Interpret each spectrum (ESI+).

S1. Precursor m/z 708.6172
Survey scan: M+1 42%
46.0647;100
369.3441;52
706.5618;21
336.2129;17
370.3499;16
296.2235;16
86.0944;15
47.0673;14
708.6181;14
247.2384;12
By mass alone: 86.0944 C5H12N+, 46.0647 C2H8N+. Retention time: 19.4 min. Collision energy 20.

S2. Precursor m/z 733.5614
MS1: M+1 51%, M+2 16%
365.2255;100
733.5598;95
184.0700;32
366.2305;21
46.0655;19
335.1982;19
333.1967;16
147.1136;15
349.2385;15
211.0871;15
By mass alone: 46.0655 C2H8N+. Retention time: 19.4 min. Collision energy 20.

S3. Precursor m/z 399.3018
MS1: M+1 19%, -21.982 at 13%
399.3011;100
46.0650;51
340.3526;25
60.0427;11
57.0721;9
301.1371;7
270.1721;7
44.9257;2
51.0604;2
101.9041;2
By mass alone: 60.0427 C2H6NO+, 46.0650 C2H8N+. Retention time: 19.4 min. Collision energy 20.

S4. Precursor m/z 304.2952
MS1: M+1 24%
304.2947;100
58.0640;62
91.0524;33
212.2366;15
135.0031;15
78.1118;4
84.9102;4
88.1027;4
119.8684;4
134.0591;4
Likely Benzododecinium, CCCCCCCCCCCC[N+](C)(C)Cc1ccccc1 or a close isomer (C21H38N, [M]+). Likely class: Benzene and substituted derivatives. This scan alone may not settle the call. Retention time: 19.4 min. Collision energy 20.
Fragment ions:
  304.2947 precursor
  212.2366 C14H30N+
  91.0524 C7H7+
  58.0640 C3H8N+
Possible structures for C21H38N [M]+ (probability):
  Benzododecinium, CCCCCCCCCCCC[N+](C)(C)Cc1ccccc1, p=0.87
  none of these, p=0.13

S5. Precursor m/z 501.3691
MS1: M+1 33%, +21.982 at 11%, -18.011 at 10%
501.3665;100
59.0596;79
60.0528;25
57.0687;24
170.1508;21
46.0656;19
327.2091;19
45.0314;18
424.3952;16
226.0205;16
By mass alone: 59.0596 C2H7N2+, 57.0687 C4H9+, 46.0656 C2H8N+, 45.0314 C2H5O+. Retention time: 19.4 min. Collision energy 20.

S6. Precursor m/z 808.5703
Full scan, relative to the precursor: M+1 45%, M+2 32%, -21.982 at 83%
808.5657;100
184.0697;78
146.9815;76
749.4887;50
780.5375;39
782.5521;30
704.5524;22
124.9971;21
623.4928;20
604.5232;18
Precursor loses C2H4 to 780.5375. Retention time: 19.4 min. Collision energy 20.

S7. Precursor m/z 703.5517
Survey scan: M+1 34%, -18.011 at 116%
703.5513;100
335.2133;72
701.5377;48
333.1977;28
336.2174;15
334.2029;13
Best ion formula, uncertain: C45H76NaO4+. This scan alone may not settle the call. Much of the strong signal is not assigned to this ion. Retention time: 19.4 min. Collision energy 20.

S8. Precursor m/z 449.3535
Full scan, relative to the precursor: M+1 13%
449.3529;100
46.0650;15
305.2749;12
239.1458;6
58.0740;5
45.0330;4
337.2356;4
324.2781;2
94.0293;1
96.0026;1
By mass alone: 46.0650 C2H8N+, 45.0330 C2H5O+. Retention time: 19.4 min. Collision energy 20.

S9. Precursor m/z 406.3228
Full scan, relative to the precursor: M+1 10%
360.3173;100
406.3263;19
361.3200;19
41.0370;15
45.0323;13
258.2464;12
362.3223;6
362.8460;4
Precursor loses CH2O2 to 360.3173. By mass alone: 45.0323 C2H5O+, 41.0370 C3H5+. Ranked ion formulas (unconfirmed): C20H44N3O5+ 0.08. Retention time: 19.4 min. Collision energy 20.

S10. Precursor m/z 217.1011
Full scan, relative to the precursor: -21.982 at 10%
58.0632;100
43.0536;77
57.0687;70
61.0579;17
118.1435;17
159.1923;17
By mass alone: 58.0632 C3H8N+, 57.0687 C4H9+, 43.0536 C3H7+. Ranked ion formulas (unconfirmed): C9H17N2O2S+ 0.18. Retention time: 19.4 min. Collision energy 20.

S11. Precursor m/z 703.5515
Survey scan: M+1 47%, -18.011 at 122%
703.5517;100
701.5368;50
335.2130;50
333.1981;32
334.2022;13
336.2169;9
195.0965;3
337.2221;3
Best ion formula, uncertain: C45H76NaO4+. This scan alone may not settle the call. Retention time: 19.4 min. Collision energy 20.

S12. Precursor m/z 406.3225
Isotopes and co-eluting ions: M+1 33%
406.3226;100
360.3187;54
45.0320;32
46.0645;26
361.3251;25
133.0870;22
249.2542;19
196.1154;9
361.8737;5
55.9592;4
Precursor loses CH2O2 to 360.3187. By mass alone: 46.0645 C2H8N+, 45.0320 C2H5O+. Ranked ion formulas (unconfirmed): C20H44N3O5+ 0.11. Retention time: 19.4 min. Collision energy 20.

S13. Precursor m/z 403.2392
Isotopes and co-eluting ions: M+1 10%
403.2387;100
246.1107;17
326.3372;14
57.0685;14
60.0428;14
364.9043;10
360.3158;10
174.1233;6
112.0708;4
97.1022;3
By mass alone: 97.1022 C7H13+, 60.0428 C2H6NO+, 57.0685 C4H9+. Retention time: 19.4 min. Collision energy 20.

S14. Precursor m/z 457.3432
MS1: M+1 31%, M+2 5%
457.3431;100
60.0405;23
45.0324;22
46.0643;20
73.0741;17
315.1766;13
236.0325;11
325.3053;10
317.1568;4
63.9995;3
Precursor loses C5H8O4 to 325.3053. By mass alone: 73.0741 C3H9N2+, 46.0643 C2H8N+, 45.0324 C2H5O+. Retention time: 19.4 min. Collision energy 20.

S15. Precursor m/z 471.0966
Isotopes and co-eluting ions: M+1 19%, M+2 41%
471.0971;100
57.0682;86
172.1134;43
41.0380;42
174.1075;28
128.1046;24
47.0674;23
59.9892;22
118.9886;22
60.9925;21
By mass alone: 57.0682 C4H9+, 41.0380 C3H5+. Ranked ion formulas (unconfirmed): C20H24ClN2O7S+ 0.10. Retention time: 19.4 min. Collision energy 20.

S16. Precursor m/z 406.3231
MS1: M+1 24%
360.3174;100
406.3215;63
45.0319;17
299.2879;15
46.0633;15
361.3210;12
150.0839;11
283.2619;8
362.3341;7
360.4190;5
Precursor loses CH2O2 to 360.3174. By mass alone: 46.0633 C2H8N+, 45.0319 C2H5O+. Ranked ion formulas (unconfirmed): C20H44N3O5+ 0.10. Retention time: 19.4 min. Collision energy 20.

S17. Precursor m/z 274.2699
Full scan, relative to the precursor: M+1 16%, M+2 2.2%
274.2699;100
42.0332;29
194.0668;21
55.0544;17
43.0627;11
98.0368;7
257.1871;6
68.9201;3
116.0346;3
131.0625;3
The ion is C16H36NO2+. This scan alone may not settle the call. Retention time: 19.4 min. Collision energy 20.

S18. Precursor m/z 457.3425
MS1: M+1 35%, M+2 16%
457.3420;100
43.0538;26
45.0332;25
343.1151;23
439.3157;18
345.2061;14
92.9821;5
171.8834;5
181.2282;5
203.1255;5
By mass alone: 45.0332 C2H5O+, 43.0538 C3H7+. Retention time: 19.4 min. Collision energy 20.

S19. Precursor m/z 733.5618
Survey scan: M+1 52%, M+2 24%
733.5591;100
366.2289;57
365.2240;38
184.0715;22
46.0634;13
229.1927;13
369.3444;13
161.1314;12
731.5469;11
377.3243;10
By mass alone: 46.0634 C2H8N+. Retention time: 19.4 min. Collision energy 20.

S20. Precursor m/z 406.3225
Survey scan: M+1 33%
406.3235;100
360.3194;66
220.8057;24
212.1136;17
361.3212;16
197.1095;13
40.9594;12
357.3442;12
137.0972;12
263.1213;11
Precursor loses CH2O2 to 360.3194. By mass alone: 137.0972 C9H13O+. Retention time: 19.4 min. Collision energy 20.

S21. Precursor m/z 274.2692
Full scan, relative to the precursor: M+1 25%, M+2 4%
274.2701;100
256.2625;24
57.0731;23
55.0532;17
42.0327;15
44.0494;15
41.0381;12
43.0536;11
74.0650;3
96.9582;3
The ion is C16H36NO2+. This scan alone may not settle the call. Retention time: 19.4 min. Collision energy 20.
Fragment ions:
  274.2701 precursor
  256.2625 C16H34NO+
  55.0532 C4H7+
  43.0536 C3H7+
  41.0381 C3H5+

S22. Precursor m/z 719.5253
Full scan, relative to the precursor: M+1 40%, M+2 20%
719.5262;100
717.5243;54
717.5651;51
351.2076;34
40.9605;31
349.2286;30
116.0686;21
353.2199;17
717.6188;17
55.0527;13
By mass alone: 116.0686 C5H10NO2+, 55.0527 C4H7+. Retention time: 19.4 min. Collision energy 20.

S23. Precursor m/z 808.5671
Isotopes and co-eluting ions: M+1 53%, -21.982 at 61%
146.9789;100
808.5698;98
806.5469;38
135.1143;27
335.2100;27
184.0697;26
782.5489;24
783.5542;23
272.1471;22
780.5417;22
Best ion formula, uncertain: C42H83NO11P+. This spectrum alone may not be enough to confirm it. Retention time: 19.4 min. Collision energy 20.
Fragment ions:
  808.5698 precursor
  782.5489 C40H81NO11P+
  780.5417 C40H79NO11P+
  272.1471 C13H22NO5+
  135.1143 C10H15+
Possible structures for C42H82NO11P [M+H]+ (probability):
  CCCCCCCCCCCCCCCC(=O)OCC(COP(=O)([O-])OCC[N+](C)(C)C)OC(=O)CCCCCCCC1OOC(CCCCCCCC)O1, p=0.18
  none of these, p=0.82

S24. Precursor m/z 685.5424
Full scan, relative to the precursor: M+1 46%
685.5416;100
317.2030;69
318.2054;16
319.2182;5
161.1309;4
Best ion formula, uncertain: C45H74NaO3+. Retention time: 19.5 min. Collision energy 20.

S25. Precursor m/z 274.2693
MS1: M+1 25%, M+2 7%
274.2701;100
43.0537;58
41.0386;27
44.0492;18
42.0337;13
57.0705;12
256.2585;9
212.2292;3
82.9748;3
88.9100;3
The ion is C16H36NO2+. This scan alone may not settle the call. Retention time: 19.5 min. Collision energy 20.
Fragment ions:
  274.2701 precursor
  57.0705 C4H9+
  43.0537 C3H7+
  41.0386 C3H5+

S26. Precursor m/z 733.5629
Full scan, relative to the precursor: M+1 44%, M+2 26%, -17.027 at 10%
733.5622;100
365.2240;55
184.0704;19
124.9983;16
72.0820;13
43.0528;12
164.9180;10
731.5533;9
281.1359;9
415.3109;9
By mass alone: 72.0820 C4H10N+, 43.0528 C3H7+. Retention time: 19.5 min. Collision energy 20.

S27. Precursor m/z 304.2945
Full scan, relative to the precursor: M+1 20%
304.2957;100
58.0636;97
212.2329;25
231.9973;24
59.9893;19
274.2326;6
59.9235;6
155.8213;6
[M]+ of C21H38N; a weak lead is Benzododecinium, CCCCCCCCCCCC[N+](C)(C)Cc1ccccc1 or something close to it. Likely class: Benzene and substituted derivatives. This scan alone may not settle the call. Retention time: 19.5 min. Collision energy 20.
Fragment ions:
  304.2957 precursor
  58.0636 C3H8N+
Possible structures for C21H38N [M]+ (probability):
  Benzododecinium, CCCCCCCCCCCC[N+](C)(C)Cc1ccccc1, p=0.60
  benzyl-(2-ethyldecyl)-dimethylazanium, CCCCCCCCC(CC)C[N+](C)(C)Cc1ccccc1, p=0.04
  none of these, p=0.36

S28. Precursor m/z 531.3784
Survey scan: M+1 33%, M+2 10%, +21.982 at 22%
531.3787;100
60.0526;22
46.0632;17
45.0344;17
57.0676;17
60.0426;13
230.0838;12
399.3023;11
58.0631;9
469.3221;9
By mass alone: 60.0426 C2H6NO+, 58.0631 C3H8N+, 46.0632 C2H8N+, 45.0344 C2H5O+. Retention time: 19.5 min. Collision energy 20.

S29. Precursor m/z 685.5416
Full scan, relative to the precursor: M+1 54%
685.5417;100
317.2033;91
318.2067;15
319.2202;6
Best ion formula, uncertain: C45H74NaO3+. Much of the strong signal is not assigned to this ion. Retention time: 19.5 min. Collision energy 20.

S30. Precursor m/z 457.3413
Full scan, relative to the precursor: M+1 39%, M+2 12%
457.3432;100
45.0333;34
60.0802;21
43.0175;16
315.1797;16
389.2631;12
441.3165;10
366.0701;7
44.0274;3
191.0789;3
By mass alone: 60.0802 C3H10N+, 45.0333 C2H5O+, 43.0175 C2H3O+. Retention time: 19.5 min. Collision energy 20.

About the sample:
Organism: Homo sapiens
Instrument: Bruker TIMS tof MS
Study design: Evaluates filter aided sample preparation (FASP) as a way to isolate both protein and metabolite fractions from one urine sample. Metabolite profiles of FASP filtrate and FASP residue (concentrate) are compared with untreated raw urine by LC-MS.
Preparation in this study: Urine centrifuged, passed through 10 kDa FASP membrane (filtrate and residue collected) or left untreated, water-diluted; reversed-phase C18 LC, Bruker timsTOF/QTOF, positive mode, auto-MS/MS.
Sample: material: urine; extract: untreated raw urine; factor: Metabolite peak Area; sample source: Urine
Data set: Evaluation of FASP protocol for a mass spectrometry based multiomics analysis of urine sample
